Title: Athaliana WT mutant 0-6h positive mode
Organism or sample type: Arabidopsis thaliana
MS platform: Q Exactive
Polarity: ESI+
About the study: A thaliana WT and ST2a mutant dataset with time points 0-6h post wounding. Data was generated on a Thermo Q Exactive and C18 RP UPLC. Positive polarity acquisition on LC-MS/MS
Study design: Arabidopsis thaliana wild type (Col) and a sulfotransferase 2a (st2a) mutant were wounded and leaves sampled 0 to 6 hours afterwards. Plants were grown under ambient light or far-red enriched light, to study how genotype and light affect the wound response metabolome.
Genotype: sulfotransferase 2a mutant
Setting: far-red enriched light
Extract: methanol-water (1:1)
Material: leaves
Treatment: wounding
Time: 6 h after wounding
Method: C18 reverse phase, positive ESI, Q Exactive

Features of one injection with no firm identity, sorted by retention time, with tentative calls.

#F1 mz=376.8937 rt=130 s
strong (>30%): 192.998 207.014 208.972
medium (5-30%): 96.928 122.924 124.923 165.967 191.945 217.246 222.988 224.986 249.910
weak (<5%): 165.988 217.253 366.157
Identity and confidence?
Likely inorganic or metal-containing ion. Confidence 0.80.

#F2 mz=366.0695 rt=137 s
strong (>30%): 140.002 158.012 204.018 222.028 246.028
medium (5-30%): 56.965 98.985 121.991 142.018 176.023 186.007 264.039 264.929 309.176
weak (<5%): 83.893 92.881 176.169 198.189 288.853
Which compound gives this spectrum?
Likely metal adduct ion. Confidence 0.74.

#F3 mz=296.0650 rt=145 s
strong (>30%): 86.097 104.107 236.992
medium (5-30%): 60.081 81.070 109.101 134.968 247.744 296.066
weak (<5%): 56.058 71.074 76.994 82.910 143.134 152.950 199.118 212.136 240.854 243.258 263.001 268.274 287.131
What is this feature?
Likely Glycero-3-phosphocholine, C[N+](C)(C)CCOP(=O)([O-])OCC(O)CO (C8H20NO6P, [M+K]+). Likely class: Glycerophospholipids. Confidence 0.83.
Assigned peaks: m/z 60.081 C3H10N+ protonated trimethylamine; m/z 81.070 C6H9+; m/z 86.097 C5H12N+; m/z 104.107 C5H14NO+ choline; m/z 109.101 C8H13+ (H7KNO6P lost); m/z 236.992 C5H11KO6P+ (piece *CCOP(=O)([O-])OCC(O)CO); m/z 296.066 C8H20KNO6P+ (precursor)
Ranked candidates for C8H20NO6P [M+K]+: 83% Glycero-3-phosphocholine, C[N+](C)(C)CCOP(=O)([O-])OCC(O)CO; 17% none of these

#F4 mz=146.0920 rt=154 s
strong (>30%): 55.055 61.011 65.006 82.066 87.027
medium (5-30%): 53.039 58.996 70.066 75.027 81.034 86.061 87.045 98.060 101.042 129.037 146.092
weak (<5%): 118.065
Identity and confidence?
Likely formula C5H11N3O2 ([M+H]+, ion C5H12N3O2+).

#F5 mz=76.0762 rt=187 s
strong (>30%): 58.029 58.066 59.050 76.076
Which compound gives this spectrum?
Likely formula C3H9NO ([M+H]+, ion C3H10NO+). Likely class: Organonitrogen compounds. Confidence 0.86.
Assigned peaks: m/z 58.066 C3H8N+ (H2O lost); m/z 59.050 C3H7O+ (NH3 lost); m/z 76.076 C3H10NO+ (precursor)
Ranked candidates for C3H9NO [M+H]+: 16% 1-Amino-2-propanol, CC(O)CN; 10% Alaninol, CC(N)CO; 8% Trimethylamine N-oxide, C[N+](C)(C)[O-]; 4% 3-Amino-1-propanol, NCCCO; 62% none of these

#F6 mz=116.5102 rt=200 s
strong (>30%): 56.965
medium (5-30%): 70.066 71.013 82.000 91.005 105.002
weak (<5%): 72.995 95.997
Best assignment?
No confident match or formula.

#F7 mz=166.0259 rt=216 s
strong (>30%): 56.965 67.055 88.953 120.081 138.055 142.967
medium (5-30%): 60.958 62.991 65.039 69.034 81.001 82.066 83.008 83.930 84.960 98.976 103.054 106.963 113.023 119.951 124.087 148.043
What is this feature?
Fragments with one fitting formula: 113.023 C5H5O3+, 82.066 C5H8N+, 69.034 C4H5O+.

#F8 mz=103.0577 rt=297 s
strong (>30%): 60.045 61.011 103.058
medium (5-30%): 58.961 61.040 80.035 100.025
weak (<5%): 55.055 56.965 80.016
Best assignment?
Best ion formula, uncertain: C5H11S+. The call may need more than this one scan. Confidence 0.76.
Assigned peaks: m/z 55.055 C4H7+ (CH4S lost); m/z 61.011 C2H5S+ (C3H6 lost); m/z 103.058 C5H11S+ (precursor)
Ranked candidates for C5H12OS [M+H-H2O]+: 15% 4-methylsulanylbutan-2-ol, CSCCC(C)O; 5% 4-(Methylthio)butanol, CSCCCCO; 80% none of these

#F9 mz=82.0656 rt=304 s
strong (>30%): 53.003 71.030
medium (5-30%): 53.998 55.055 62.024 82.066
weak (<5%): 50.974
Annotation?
Mass differences fit HCN to 55.055. Fragments with one fitting formula: 55.055 C4H7+.

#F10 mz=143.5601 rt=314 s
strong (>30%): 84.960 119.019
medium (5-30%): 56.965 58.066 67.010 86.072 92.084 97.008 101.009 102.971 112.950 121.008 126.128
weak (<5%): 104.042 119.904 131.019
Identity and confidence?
No annotation.

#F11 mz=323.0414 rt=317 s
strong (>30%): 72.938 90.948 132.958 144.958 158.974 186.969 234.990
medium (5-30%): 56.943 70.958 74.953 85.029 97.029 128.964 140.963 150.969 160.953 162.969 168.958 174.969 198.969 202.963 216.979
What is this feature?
Likely inorganic or metal-containing ion. Confidence 0.80.

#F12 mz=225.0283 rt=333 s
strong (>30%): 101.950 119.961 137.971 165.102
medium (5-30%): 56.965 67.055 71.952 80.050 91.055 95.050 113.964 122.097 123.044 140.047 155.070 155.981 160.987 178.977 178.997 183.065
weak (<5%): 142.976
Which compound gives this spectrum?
Likely inorganic or metal-containing ion. This scan alone may not settle the call. Confidence 0.77.

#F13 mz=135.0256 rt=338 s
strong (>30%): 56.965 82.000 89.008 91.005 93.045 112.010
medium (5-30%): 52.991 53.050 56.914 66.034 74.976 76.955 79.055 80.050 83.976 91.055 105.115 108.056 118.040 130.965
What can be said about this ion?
Unknown.

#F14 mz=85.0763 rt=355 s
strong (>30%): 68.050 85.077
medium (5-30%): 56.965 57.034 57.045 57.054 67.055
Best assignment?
Likely formula C4H8N2 ([M+H]+, ion C4H9N2+).

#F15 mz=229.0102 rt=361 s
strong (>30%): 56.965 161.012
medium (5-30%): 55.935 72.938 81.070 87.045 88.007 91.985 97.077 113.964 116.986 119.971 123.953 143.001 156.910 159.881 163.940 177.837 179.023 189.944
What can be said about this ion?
Likely inorganic or metal-containing ion. Confidence 0.65.

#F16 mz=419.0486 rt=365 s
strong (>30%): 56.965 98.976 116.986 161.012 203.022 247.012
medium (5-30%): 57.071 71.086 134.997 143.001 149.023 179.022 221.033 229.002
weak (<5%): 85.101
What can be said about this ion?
Fragments with one fitting formula: 71.086 C5H11+, 57.071 C4H9+.

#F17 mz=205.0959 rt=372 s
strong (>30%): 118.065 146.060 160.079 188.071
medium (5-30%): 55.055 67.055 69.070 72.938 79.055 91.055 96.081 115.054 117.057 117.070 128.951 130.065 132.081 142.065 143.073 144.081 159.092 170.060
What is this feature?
Best ion formula, uncertain: C11H13N2O2+. This scan alone may not settle the call. Confidence 0.73.
Assigned peaks: m/z 55.055 C4H7+ (C7H6N2O2 lost); m/z 67.055 C5H7+ (C6H6N2O2 lost); m/z 69.070 C5H9+ (C6H4N2O2 lost); m/z 79.055 C6H7+ (C5H6N2O2 lost); m/z 91.055 C7H7+ (C4H6N2O2 lost); m/z 96.081 C6H10N+ (C5H3NO2 lost); m/z 115.054 C9H7+ (C2H6N2O2 lost); m/z 117.070 C9H9+ (C2H4N2O2 lost); m/z 118.065 C8H8N+ (C3H5NO2 lost); m/z 130.065 C9H8N+ (C2H5NO2 lost); m/z 132.081 C9H10N+ (C2H3NO2 lost); m/z 142.065 C10H8N+ (CH5NO2 lost); m/z 143.073 C10H9N+•; m/z 144.081 C10H10N+ (CH3NO2 lost); m/z 146.060 C9H8NO+ (C2H5NO lost); m/z 159.092 C10H11N2+ (CH2O2 lost); m/z 170.060 C11H8NO+ (H2O + NH3 lost); m/z 188.071 C11H10NO2+ (NH3 lost)

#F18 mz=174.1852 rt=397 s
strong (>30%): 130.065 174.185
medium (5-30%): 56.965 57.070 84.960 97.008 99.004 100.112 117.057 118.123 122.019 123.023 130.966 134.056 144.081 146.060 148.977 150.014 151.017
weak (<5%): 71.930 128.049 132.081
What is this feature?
Likely formula C10H23NO ([M+H]+, ion C10H24NO+).

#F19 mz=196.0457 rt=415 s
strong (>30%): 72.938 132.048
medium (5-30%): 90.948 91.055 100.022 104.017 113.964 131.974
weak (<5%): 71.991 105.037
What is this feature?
Likely formula C6H13NO2S2 ([M+H]+, ion C6H14NO2S2+). Confidence 0.81.
Assigned peaks: m/z 71.991 C2H2NS+ (C4H12O2S lost); m/z 100.022 C4H6NS+ (C2H8O2S lost); m/z 104.017 C3H6NOS+ (C3H8OS lost); m/z 105.037 C4H9OS+ (C2H5NOS lost); m/z 132.048 C5H10NOS+ (CH4OS lost)

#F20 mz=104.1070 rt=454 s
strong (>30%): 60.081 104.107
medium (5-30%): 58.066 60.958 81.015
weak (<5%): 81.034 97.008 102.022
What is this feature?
Best ion formula, uncertain: C5H14NO+. The call may need more than this one scan. Confidence 0.53.
Assigned peaks: m/z 58.066 C3H8N+ (C2H6O lost); m/z 60.081 C3H10N+ (C2H4O lost); m/z 104.107 C5H14NO+ (precursor)
Ranked candidates for C5H14NO [M]+: 41% Choline, C[N+](C)(C)CCO; 59% none of these

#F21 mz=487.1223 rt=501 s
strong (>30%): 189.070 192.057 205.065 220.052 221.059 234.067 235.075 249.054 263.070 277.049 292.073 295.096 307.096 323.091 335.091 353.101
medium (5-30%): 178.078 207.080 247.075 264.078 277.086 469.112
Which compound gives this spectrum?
Likely formula C24H22O11 ([M+H]+, ion C24H23O11+). Confidence 0.82.
Assigned peaks: m/z 178.078 C14H10+•; m/z 189.070 C15H9+; m/z 192.057 C14H8O+•; m/z 205.065 C15H9O+; m/z 207.080 C15H11O+; m/z 220.052 C15H8O2+•; m/z 221.059 C15H9O2+; m/z 234.067 C16H10O2+•; m/z 235.075 C16H11O2+; m/z 247.075 C17H11O2+; m/z 264.078 C17H12O3+•; m/z 277.049 C17H9O4+; m/z 277.086 C18H13O3+; m/z 292.073 C18H12O4+•; m/z 323.091 C19H15O5+ (C5H8O6 lost)

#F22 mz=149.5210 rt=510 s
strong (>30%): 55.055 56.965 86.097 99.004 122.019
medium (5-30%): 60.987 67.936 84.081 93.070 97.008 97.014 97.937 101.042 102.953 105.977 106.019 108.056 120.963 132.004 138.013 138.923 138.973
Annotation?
Unassigned.
